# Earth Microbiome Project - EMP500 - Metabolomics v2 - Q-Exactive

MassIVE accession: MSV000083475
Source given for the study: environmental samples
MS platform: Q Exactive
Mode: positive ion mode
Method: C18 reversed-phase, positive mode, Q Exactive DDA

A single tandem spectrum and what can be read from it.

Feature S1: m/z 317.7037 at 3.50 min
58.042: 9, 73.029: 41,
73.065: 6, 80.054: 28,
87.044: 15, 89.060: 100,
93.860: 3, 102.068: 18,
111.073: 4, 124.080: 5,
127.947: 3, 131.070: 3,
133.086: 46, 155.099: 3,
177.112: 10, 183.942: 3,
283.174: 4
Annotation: Small ions: 89.060 C4H9O2+, 87.044 C4H7O2+, 73.065 C4H9O+, 73.029 C3H5O2+.
